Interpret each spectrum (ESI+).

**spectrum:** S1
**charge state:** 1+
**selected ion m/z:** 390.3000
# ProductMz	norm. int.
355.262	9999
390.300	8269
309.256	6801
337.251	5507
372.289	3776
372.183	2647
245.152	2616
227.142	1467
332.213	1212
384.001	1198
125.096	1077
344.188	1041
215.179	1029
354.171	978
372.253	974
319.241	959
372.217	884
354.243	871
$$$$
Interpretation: Ion C24H40NO3+, likely [M+H]+ of C24H39NO3; structure open. Likely class: Steroids and steroid derivatives. It comes off at 6.2 min.
Peak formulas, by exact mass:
125.096: C8H13O+
215.179: C16H23+ (loss of C8H17NO3)
245.152: C16H21O2+ (loss of C8H19NO)
309.256: C23H33+ (loss of CH7NO3)
319.241: C24H31+ (loss of H9NO3)
337.251: C24H33O+ (loss of 2 H2O + NH3)
355.262: C24H35O2+ (loss of H2O + NH3)
372.289: C24H38NO2+ (loss of H2O)
390.300: C24H40NO3+ precursor

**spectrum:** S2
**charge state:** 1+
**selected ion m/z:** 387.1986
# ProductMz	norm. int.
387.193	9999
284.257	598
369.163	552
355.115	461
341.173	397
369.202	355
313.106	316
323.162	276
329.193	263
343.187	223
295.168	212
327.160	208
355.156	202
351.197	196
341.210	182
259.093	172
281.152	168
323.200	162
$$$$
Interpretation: Unassigned. It comes off at 6.2 min.

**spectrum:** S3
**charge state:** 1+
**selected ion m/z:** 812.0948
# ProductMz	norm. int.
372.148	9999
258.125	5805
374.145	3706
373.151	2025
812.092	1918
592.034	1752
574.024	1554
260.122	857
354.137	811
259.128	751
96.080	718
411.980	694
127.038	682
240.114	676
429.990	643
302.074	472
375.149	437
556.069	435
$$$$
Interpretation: Small ions: 127.038 C6H7O3+, 96.080 C6H10N+. It comes off at 6.2 min.

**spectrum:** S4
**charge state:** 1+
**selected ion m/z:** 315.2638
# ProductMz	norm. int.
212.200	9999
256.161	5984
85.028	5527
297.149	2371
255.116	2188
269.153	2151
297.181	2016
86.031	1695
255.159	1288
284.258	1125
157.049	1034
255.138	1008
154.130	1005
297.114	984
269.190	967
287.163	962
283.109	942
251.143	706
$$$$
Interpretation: Ion formula probably C17H35N2O3+. It comes off at 6.3 min.

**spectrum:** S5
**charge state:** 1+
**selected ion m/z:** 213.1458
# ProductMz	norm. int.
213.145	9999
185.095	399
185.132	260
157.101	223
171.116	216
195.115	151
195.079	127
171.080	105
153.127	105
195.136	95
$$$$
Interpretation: Small ions: 153.127 C10H17O+. It comes off at 6.3 min.

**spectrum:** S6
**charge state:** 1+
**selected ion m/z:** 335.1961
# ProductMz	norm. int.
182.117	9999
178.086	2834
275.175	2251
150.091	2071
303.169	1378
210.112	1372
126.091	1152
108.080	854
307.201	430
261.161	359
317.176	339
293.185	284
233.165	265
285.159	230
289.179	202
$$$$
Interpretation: Ion C18H27N2O4+, likely [M+H]+ of C18H26N2O4; structure open. It comes off at 6.3 min.
Peak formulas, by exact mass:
108.080: C7H10N+
126.091: C7H12NO+
150.091: C9H12NO+ (loss of C9H15NO3)
178.086: C10H12NO2+ (loss of C8H15NO2)
182.117: C10H16NO2+ (loss of C8H11NO2)
210.112: C11H16NO3+ (loss of C7H11NO)
275.175: C16H23N2O2+ (loss of C2H4O2)
303.169: C17H23N2O3+ (loss of CH4O)
307.201: C17H27N2O3+ (loss of CO)

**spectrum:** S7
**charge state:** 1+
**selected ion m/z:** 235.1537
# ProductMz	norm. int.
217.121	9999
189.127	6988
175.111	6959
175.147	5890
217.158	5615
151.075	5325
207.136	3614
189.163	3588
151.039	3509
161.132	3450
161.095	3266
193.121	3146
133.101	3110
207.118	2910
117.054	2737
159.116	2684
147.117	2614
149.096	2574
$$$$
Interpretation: Ion formula C11H23O5+; adduct and structure open. This scan alone may not settle the call. It comes off at 6.3 min.

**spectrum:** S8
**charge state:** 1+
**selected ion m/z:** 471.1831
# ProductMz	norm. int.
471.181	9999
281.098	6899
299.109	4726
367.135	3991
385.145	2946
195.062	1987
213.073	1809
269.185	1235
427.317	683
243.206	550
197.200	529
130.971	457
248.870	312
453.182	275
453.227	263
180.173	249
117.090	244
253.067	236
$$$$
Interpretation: [M+Na]+ of C20H32O11, probably CC(O)CC(=O)OC(C)CC(=O)OC(C)CC(=O)OC(C)CC(=O)OC(C)CC(=O)O. It comes off at 6.3 min.
Ranked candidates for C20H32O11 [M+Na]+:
CC(O)CC(=O)OC(C)CC(=O)OC(C)CC(=O)OC(C)CC(=O)OC(C)CC(=O)O, p=0.76
none of these, p=0.24
Peak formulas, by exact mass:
195.062: C8H12NaO4+
213.073: C8H14NaO5+
281.098: C12H18NaO6+ (loss of C8H14O5)
299.109: C12H20NaO7+ (loss of C8H12O4)
367.135: C16H24NaO8+ (loss of C4H8O3)
385.145: C16H26NaO9+ (loss of C4H6O2)
471.181: C20H32NaO11+ precursor

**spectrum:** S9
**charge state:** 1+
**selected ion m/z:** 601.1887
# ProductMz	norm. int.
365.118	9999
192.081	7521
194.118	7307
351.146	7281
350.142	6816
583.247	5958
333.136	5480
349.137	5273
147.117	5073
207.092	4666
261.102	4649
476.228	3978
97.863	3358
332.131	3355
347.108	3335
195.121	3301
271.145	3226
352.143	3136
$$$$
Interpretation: Ion formula probably C28H34NaO13+. This scan alone may not settle the call. It comes off at 6.4 min.

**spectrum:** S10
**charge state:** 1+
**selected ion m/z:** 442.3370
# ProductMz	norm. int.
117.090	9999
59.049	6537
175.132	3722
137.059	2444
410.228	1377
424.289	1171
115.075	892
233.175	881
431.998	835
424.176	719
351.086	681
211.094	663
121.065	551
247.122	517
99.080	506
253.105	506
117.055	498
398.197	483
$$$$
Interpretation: [M+NH4]+ of C21H44O8, probably PPG (7), CC(O)COC(C)COC(C)COC(C)COC(C)COC(C)COC(C)CO. It comes off at 6.4 min.
Ranked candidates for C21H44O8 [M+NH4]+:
PPG (7), CC(O)COC(C)COC(C)COC(C)COC(C)COC(C)COC(C)CO, p=0.85
none of these, p=0.15
Peak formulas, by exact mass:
59.049: C3H7O+
99.080: C6H11O+
115.075: C6H11O2+
117.055: C5H9O3+
117.090: C6H13O2+
121.065: C8H9O+
137.059: C8H9O2+
175.132: C9H19O3+

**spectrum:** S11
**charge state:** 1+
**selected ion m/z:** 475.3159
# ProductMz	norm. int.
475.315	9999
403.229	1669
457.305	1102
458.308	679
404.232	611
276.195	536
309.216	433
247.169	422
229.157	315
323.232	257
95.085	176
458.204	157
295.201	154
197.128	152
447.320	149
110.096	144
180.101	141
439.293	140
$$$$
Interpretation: Ion formula probably C27H43N2O5+. It comes off at 6.4 min.
Peak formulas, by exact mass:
95.085: C7H11+
110.096: C7H12N+
180.101: C10H14NO2+
197.128: C10H17N2O2+
229.157: C16H21O+
247.169: C16H23O2+
276.195: C17H26NO2+ (loss of C10H17NO3)
295.201: C16H27N2O3+ (loss of C11H16O2)
309.216: C17H29N2O3+ (loss of C10H14O2)
323.232: C18H31N2O3+ (loss of C9H12O2)
439.293: C27H39N2O3+ (loss of 2 H2O)
447.320: C26H43N2O4+ (loss of CO)
457.305: C27H41N2O4+ (loss of H2O)
475.315: C27H43N2O5+ precursor

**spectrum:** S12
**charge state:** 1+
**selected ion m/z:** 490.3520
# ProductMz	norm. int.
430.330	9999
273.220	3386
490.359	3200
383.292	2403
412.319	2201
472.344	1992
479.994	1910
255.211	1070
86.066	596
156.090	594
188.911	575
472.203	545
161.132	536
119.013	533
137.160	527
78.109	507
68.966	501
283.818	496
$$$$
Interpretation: Ion formula probably C29H48NO5+. This scan alone may not settle the call. It comes off at 6.4 min.
Ranked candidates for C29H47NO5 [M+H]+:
CC(=O)OC1CC2C3CCC4C(=O)C(O)CCC4(C)C3CCC2(C)C1C(C)C1NCC(C)CC1O, p=0.12
none of these, p=0.88
Peak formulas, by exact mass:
161.132: C12H17+
273.220: C19H29O+
383.292: C26H39O2+ (loss of C3H9NO3)
412.319: C27H42NO2+ (loss of C2H6O3)
430.330: C27H44NO3+ (loss of C2H4O2)

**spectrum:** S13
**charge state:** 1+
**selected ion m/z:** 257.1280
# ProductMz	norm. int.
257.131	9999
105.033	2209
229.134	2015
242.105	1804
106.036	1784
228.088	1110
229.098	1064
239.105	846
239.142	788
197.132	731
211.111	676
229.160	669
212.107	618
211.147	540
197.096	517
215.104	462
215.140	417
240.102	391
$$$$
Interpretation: Ion formula probably C15H17N2O2+. It comes off at 6.4 min.

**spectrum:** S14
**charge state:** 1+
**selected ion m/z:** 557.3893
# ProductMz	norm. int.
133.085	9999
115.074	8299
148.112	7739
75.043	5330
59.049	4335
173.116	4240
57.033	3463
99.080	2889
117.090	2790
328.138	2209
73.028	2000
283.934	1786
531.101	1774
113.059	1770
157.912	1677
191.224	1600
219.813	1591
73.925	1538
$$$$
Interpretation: Ion C27H57O11+, likely [M+H]+ of C27H56O11; structure open. This scan alone may not settle the call. It comes off at 6.5 min.
Peak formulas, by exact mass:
57.033: C3H5O+
59.049: C3H7O+
73.028: C3H5O2+
75.043: C3H7O2+
99.080: C6H11O+
113.059: C6H9O2+
115.074: C6H11O2+
117.090: C6H13O2+
133.085: C6H13O3+
173.116: C9H17O3+

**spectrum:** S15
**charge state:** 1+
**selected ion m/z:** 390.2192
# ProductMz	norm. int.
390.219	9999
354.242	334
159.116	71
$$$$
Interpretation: Ion C23H33ClNO2+, likely [M+H]+ of C23H32ClNO2; structure open. It comes off at 6.5 min.
Peak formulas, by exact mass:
159.116: C12H15+
354.242: C23H32NO2+ (loss of HCl)
390.219: C23H33ClNO2+ precursor

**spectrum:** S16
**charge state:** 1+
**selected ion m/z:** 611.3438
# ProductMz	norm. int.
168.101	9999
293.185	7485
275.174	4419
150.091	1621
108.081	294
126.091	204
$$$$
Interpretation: Ion formula C33H47N4O7+; adduct and structure open. This scan alone may not settle the call. It comes off at 6.7 min.
Peak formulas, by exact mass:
150.091: C9H12NO+
168.101: C9H14NO2+
275.174: C16H23N2O2+
293.185: C16H25N2O3+

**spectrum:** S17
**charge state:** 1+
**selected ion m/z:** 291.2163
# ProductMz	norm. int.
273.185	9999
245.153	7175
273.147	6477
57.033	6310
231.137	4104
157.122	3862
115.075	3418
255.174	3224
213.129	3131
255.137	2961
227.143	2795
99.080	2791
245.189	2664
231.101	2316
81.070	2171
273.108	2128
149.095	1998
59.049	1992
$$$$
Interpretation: Ion formula C15H31O5+; adduct and structure open. This scan alone may not settle the call. It comes off at 6.8 min.

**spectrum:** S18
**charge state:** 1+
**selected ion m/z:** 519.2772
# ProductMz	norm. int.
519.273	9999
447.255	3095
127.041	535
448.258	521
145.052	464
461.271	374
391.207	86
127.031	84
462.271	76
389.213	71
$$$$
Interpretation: Ion C23H44NaO11+, likely [M+Na]+ of C23H44O11; structure open. This ion alone may not settle the call. It comes off at 6.8 min.
Peak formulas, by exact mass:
447.255: C20H40NaO9+ (loss of C3H4O2)
519.273: C23H44NaO11+ precursor

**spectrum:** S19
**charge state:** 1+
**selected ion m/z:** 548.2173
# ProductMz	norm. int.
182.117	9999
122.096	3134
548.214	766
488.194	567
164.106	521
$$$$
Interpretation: Ranked ion formulas (unconfirmed): C20H38NO16+ 0.61; C33H30N3O5+ 0.18; C24H40NO9P2+ 0.17. Under C20H38NO16+: main product ions: 488.194 C18H34NO14+, 182.117 C10H16NO2+, 164.106 C10H14NO+, 122.096 C8H12N+. It comes off at 6.8 min.

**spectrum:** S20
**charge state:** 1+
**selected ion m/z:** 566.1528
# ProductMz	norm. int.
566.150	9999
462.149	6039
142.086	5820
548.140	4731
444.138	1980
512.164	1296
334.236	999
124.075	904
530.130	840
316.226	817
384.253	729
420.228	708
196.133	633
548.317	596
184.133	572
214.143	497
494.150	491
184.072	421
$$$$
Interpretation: Mass differences fit H2O to 548.140, 2 H2O to 530.130. Small ions: 142.086 C7H12NO2+, 124.075 C7H10NO+. It comes off at 6.8 min.

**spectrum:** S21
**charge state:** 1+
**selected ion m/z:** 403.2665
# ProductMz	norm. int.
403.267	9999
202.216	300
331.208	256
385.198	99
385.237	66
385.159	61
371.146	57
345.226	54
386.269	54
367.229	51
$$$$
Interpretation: Ion formula probably C19H40NaO7+. This ion alone may not settle the call. It comes off at 6.8 min.

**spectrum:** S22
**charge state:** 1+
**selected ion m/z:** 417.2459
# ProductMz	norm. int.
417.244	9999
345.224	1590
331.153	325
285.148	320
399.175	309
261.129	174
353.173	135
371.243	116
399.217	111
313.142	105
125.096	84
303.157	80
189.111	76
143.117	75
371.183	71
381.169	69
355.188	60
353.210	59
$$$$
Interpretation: Ion C19H38NaO8+, likely [M+Na]+ of C19H38O8; structure open. This scan alone may not settle the call. It comes off at 6.9 min.
Peak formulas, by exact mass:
125.096: C8H13O+
189.111: C9H17O4+
261.129: C10H22NaO6+ (loss of C9H16O2)
345.224: C16H34NaO6+ (loss of C3H4O2)
417.244: C19H38NaO8+ precursor

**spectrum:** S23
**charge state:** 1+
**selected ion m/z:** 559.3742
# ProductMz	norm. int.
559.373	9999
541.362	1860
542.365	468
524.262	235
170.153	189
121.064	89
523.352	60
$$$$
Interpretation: Ion formula probably C32H51N2O6+. It comes off at 7.0 min.
Ranked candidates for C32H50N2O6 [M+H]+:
CC1CC(C)CC(C)C(O)C(C#N)=CC=CCC(C2CCCC2C(=O)N2CCOCC2)OC(=O)CC(O)C(C)C1, p=0.12
CC1(C)CC(C(CC(=O)O)NC(=O)CON=C2C=C3CCC4C(CCC5(C)C4CCC5(C)O)C3(C)CC2)CCO1, p=0.04
none of these, p=0.84
Peak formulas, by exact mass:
121.064: C8H9O+
170.153: C10H20NO+
541.362: C32H49N2O5+ (loss of H2O)
559.373: C32H51N2O6+ precursor

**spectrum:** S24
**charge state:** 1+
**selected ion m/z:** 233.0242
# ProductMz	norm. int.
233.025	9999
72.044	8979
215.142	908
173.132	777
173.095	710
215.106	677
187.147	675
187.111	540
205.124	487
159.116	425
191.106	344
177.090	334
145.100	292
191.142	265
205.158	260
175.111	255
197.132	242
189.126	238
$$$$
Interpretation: [M+H]+ of C9H10Cl2N2O; best candidate, uncertain: Diuron, CN(C)C(=O)Nc1ccc(Cl)c(Cl)c1. Likely class: Benzene and substituted derivatives. It comes off at 7.0 min.
Ranked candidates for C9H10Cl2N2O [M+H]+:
Diuron, CN(C)C(=O)Nc1ccc(Cl)c(Cl)c1, p=0.65
none of these, p=0.35
Peak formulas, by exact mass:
72.044: C3H6NO+ (loss of C6H5Cl2N)
233.025: C9H11Cl2N2O+ precursor

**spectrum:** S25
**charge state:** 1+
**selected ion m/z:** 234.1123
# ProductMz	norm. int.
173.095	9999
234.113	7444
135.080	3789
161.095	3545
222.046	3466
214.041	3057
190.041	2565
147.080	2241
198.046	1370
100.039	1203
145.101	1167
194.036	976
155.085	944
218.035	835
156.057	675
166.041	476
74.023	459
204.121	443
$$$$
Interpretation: Ion C13H16NO3+, likely [M+H]+ of C13H15NO3; structure open. It comes off at 7.0 min.
Peak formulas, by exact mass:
74.023: C2H4NO2+ (loss of C11H12O)
100.039: C4H6NO2+ (loss of C9H10O)
135.080: C9H11O+ (loss of C4H5NO2)
145.101: C11H13+ (loss of C2H3NO3)
147.080: C10H11O+ (loss of C3H5NO2)
155.085: C12H11+ (loss of CH5NO3)
161.095: C11H13O+ (loss of C2H3NO2)
173.095: C12H13O+ (loss of CH3NO2)
234.113: C13H16NO3+ precursor

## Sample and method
Source given for the study: environmental samples
MS platform: LTQ Orbitrap Elite
Study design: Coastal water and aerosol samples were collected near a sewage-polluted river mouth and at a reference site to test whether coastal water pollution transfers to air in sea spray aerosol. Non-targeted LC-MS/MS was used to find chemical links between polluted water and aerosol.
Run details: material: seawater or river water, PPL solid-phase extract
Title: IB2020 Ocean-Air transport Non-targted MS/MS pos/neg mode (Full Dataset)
